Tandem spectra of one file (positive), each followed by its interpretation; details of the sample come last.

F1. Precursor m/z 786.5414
# ≤ 10 %
447.2933, 117.0911 [C6H13O2+], 505.3335, 563.3782, 621.4169, 389.2517, 679.4608, 175.1334 [C9H19O3+], 737.5019, 186.1249 [C11H17NNa+], 157.1231 [C9H17O2+], 157.1044, 233.1759 [C12H25O4+], 331.2095, 99.0809 [C6H11O+], 506.3362, 115.0756 [C6H11O2+], 680.4626, 564.3792, 215.1461, 387.2360, 371.2426, 622.4151, 448.2966, 313.2000, 619.4008
# 10–50 %
184.0739
# > 50 %
786.5416 [C44H78NNaO7P+ precursor]
-> Best ion formula, uncertain: C44H78NNaO7P+. Another ion of the same compound would help confirm this. tR 9.7 min.

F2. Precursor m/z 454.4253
# ≤ 10 %
395.3626, 167.1261, 437.4218, 121.1036, 337.1041, 71.0870 [C5H11+], 93.0693 [C7H9+], 409.4450
# 10–50 %
138.1270 [C9H16N+], 452.5209, 436.4154 [C28H54NO2+ (H2O lost)], 408.4171 [C27H54NO+ (CH2O2 lost)], 166.1255, 149.0608, 271.3172, 268.3009 [C18H38N+], 185.1380
# > 50 %
270.3161 [C18H40N+], 184.1337 [C10H18NO2+]
-> [M+H]+ of C28H55NO3; a weak lead is 10-(octadecylamino)-10-oxodecanoic acid, CCCCCCCCCCCCCCCCCCNC(=O)CCCCCCCCC(=O)O or something close to it. Likely class: Fatty Acyls. tR 9.2 min.
Ranked candidates for C28H55NO3 [M+H]+: 0.66 10-(octadecylamino)-10-oxodecanoic acid, CCCCCCCCCCCCCCCCCCNC(=O)CCCCCCCCC(=O)O; 0.34 not listed

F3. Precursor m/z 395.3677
# 10–50 %
133.1015 [C10H13+], 105.0704 [C8H9+], 81.0706 [C6H9+], 95.0859 [C7H11+], 131.0856 [C10H11+], 173.1328 [C13H17+], 157.1012 [C12H13+], 119.0861 [C9H11+], 109.1015 [C8H13+], 161.1331 [C12H17+], 199.1483 [C15H19+], 107.0855 [C8H11+], 213.1645 [C16H21+], 185.1323 [C14H17+], 117.0705 [C9H9+], 123.1177 [C9H15+], 91.0550 [C7H7+], 135.1174 [C10H15+], 146.1048, 93.0701 [C7H9+], 149.1332 [C11H17+], 143.0851 [C11H11+], 160.1206, 255.2106 [C19H27+]
# > 50 %
159.1172 [C12H15+], 145.1017 [C11H13+], 395.3675 [C29H47+ precursor], 147.1173 [C11H15+]
-> Best ion formula, uncertain: C29H47+. Likely class: Steroids and steroid derivatives. tR 9.2 min.
Ranked candidates: 0.19 Ikshusterol, CCC(CCC(C)C1CCC2C3C(O)C=C4CC(O)CCC4(C)C3CCC12C)C(C)C as [M+H-2H2O]+; 0.04 Stigmast-4-ene-3,6-diol, CCC(CCC(C)C1CCC2C3CC(O)C4=CC(O)CCC4(C)C3CCC12C)C(C)C as [M+H-2H2O]+; 0.04 CCC(CCC(C)C1CCC2C3C=CC4=CC=CCC4(C)C3CCC12C)C(C)C as [M+H]+; 0.73 not listed

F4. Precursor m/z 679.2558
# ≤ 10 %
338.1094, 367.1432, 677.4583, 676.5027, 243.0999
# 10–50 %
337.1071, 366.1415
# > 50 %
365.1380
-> Formula candidates: C33H43O15+, score 0.19; C40H39O10+, score 0.09; C28H43N2O17+, score 0.09. tR 8.6 min.

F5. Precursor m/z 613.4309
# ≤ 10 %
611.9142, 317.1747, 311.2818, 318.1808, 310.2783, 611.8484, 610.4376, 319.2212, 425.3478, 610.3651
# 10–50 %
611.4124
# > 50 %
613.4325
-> Best ion formula, uncertain: C32H62NaO9+. Another ion of the same compound would help confirm this. tR 8.5 min.

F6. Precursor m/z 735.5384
# ≤ 10 %
176.1371, 204.1547, 291.2140, 367.2683, 733.5332, 733.4841, 425.3085, 337.1041, 101.0943, 101.0589 [C5H9O2+], 195.1509, 365.1323, 159.1389 [C9H19O2+], 621.4161, 251.1825 [C19H23+], 679.4625, 339.2896
# 10–50 %
157.1232 [C9H17O2+], 87.0439 [C4H7O2+], 99.0809 [C6H11O+], 115.0757 [C6H11O2+], 233.1744, 137.1072 [C8H13N2+], 166.1271
# > 50 %
184.0744, 175.1334 [C9H19O3+], 117.0909 [C6H13O2+], 108.0863
-> Best ion formula, uncertain: C42H76N2O6P+. A better scan would help confirm this. tR 9.5 min.

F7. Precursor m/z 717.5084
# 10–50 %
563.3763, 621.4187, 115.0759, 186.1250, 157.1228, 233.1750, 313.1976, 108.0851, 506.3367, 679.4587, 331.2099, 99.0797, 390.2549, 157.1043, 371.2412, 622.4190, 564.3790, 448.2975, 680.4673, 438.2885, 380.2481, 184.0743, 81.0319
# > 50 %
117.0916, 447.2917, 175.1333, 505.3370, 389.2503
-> Formula candidates: C39H74O9P+, score 0.41; C46H69O6+, score 0.10. tR 9.2 min.

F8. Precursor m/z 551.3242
# ≤ 10 %
477.2477 [C30H34FO4+ (C3H10N2 lost)], 223.0670 [C14H8FN2+], 337.1103, 355.0733, 449.2500 [C29H34FO3+], 549.3128, 451.2671, 421.1828 [C26H26FO4+], 133.0886, 85.1056, 495.2624 [C29H36FN2O4+ (C4H8 lost)], 261.1219, 225.0401, 299.0741
# 10–50 %
549.3813
# > 50 %
551.3226 [C33H44FN2O4+ precursor]
-> C33H44FN2O4+; most likely C33H43FN2O4 as [M+H]+. No structure assigned. A better scan would help confirm this. tR 8.5 min.
Ranked candidates for C33H43FN2O4 [M+H]+: 0.27 Cc1nc2c(cc(C3CCC(C)(C)CC3)n2C)c(-c2cc(F)c3c(c2C)CCCO3)c1C(OC(C)(C)C)C(=O)O; 0.73 not listed

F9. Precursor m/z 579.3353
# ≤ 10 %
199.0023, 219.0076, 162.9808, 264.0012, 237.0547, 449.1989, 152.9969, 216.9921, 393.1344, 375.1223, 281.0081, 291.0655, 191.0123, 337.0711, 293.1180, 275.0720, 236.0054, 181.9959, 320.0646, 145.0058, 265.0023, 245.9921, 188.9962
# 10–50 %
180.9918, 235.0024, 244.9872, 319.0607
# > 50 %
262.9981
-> Best ion formula, uncertain: C28H52O10P+. A better scan would help confirm this. tR 8.2 min.

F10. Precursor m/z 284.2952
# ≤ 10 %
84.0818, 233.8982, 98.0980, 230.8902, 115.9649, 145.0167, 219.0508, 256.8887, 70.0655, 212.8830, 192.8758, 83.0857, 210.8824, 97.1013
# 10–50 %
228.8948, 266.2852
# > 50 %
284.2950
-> C18H38NO+; most likely C18H37NO as [M+H]+. No structure assigned. tR 9.3 min.

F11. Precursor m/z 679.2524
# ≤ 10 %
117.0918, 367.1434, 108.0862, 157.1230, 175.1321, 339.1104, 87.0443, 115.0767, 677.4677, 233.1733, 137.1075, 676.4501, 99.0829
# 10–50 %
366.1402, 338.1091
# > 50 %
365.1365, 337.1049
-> Formula candidates: C40H39O10+, score 0.15. tR 9.0 min.

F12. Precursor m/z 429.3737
# ≤ 10 %
95.0859 [C7H11+], 159.1168 [C12H15+], 157.1016 [C12H13+], 145.1014 [C11H13+], 81.0708 [C6H9+], 412.3658, 123.1178 [C9H15+], 109.1003 [C8H13+], 107.0851 [C8H11+], 135.1170 [C10H15+], 163.1108 [C11H15O+], 147.1181 [C11H15+], 133.1023 [C10H13+], 149.1318 [C11H17+], 253.1958, 161.0973 [C11H13O+], 121.1026 [C9H13+], 394.3555, 257.1899 [C18H25O+], 271.2048 [C19H27O+], 119.0856 [C9H11+], 149.0954 [C10H13O+], 171.1181 [C13H15+], 173.1328 [C13H17+]
# 10–50 %
411.3617 [C29H47O+ (H2O lost)], 175.1123 [C12H15O+], 393.3511 [C29H45+ (2 H2O lost)]
# > 50 %
429.3728 [C29H49O2+ precursor]
-> [M+H]+ of C29H48O2; a weak lead is CCC(CCC(C)C1CCC2C3C(=O)C=C4CC(O)CCC4(C)C3CCC12C)C(C)C or something close to it. Likely class: Steroids and steroid derivatives. tR 9.4 min.
Ranked candidates for C29H48O2 [M+H]+: 0.24 CCC(CCC(C)C1CCC2C3C(=O)C=C4CC(O)CCC4(C)C3CCC12C)C(C)C; 0.10 6alpha-hydroxystigmast-4-en-3-one, CCC(CCC(C)C1CCC2C3CC(O)C4=CC(=O)CCC4(C)C3CCC12C)C(C)C; 0.05 CCC(CCC(C)C1CCC2C3C(C=O)=C4CC(O)CCC4(C)C3CCC12C)C(C)C; 0.61 not listed

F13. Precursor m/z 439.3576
# ≤ 10 %
149.0942, 135.1187 [C10H15+], 107.0843 [C8H11+], 121.0996 [C9H13+], 137.1321 [C10H17+], 187.1491 [C14H19+], 123.1181 [C9H15+], 173.1352, 287.2416, 133.1043, 95.0856 [C7H11+], 109.0992, 163.1105 [C11H15O+], 301.2117, 423.3699, 285.2260, 215.1781 [C16H23+], 233.1869, 231.1760 [C16H23O+], 283.2129, 191.1023, 201.1647 [C15H21+], 189.1637 [C14H21+]
# > 50 %
439.3563 [C30H47O2+ precursor]
-> Ion formula C30H47O2+; adduct and structure open. tR 9.1 min.

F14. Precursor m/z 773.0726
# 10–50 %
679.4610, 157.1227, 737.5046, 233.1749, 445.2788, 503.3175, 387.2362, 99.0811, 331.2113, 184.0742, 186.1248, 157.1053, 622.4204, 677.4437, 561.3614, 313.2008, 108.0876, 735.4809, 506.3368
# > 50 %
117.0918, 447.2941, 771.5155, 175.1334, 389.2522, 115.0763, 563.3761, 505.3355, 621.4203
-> Not annotated. tR 9.7 min.

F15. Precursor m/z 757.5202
# ≤ 10 %
447.2912, 117.0909 [C6H13O2+], 563.3746, 505.3352, 389.2521, 175.1341, 621.4189, 679.4609, 157.1046, 186.1241 [C11H17NNa+], 331.2112, 233.1753, 737.5060, 564.3788, 448.2955, 313.1975, 506.3351, 99.0793 [C6H11O+], 755.5524, 622.4200, 445.2323, 680.4629, 87.0450 [C4H7O2+], 244.1670 [C14H23NNaO+], 738.5043, 429.2804
# 10–50 %
184.0740
# > 50 %
757.5217 [C42H75N2NaO6P+ precursor]
-> Best ion formula, uncertain: C42H75N2NaO6P+. Another ion of the same compound would help confirm this. tR 9.4 min.

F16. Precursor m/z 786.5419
# ≤ 10 %
447.2931, 505.3343, 563.3762, 117.0917 [C6H13O2+], 389.2513, 621.4201, 679.4590, 175.1338 [C9H19O3+], 186.1244 [C11H17NNa+], 737.5038, 157.1044, 157.1220 [C9H17O2+], 233.1754 [C12H25O4+], 506.3369, 331.2103, 115.0757 [C6H11O2+], 99.0809 [C6H11O+], 622.4207, 448.2969, 564.3808, 371.2414, 215.1464, 313.1971, 738.5021, 244.1667 [C14H23NNaO+], 680.4648
# 10–50 %
184.0740
# > 50 %
786.5414 [C44H78NNaO7P+ precursor]
-> Best ion formula, uncertain: C44H78NNaO7P+. Another ion of the same compound would help confirm this. tR 9.7 min.

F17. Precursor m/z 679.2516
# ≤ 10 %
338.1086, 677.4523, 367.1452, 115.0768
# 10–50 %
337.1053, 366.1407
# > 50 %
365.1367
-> Formula candidates: C40H39O10+, score 0.11. tR 9.1 min.

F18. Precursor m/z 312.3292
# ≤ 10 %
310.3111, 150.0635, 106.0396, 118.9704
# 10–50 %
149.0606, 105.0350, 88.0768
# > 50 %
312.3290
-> Ion formula C20H42NO+; adduct and structure open. A better scan would help confirm this. tR 8.9 min.

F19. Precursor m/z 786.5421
# ≤ 10 %
447.2946, 505.3348, 563.3772, 175.1338 [C9H19O3+], 117.0914 [C6H13O2+], 389.2531, 621.4183, 679.4590, 737.5026, 186.1252 [C11H17NNa+], 157.1221 [C9H17O2+], 233.1753 [C12H25O4+], 157.1048, 115.0769 [C6H11O2+], 506.3390, 185.0786, 371.2411, 564.3790, 448.2976, 99.0807 [C6H11O+], 622.4235, 337.1046, 313.2030, 331.2101, 215.1449 [C15H19O+], 445.2341
# 10–50 %
184.0734
# > 50 %
786.5417 [C44H78NNaO7P+ precursor]
-> Best ion formula, uncertain: C44H78NNaO7P+. Another ion of the same compound would help confirm this. tR 9.6 min.

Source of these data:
Species: Homo sapiens
Instrument: maXis
Study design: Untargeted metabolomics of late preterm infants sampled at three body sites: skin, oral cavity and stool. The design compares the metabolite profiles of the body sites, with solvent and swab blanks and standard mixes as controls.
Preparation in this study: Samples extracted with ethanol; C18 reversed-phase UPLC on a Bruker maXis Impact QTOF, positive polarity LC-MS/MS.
Clinical group: healthy late preterm infant
Material: oral cavity swab
Method: C18 RP-UPLC maXis Impact positive mode
Repository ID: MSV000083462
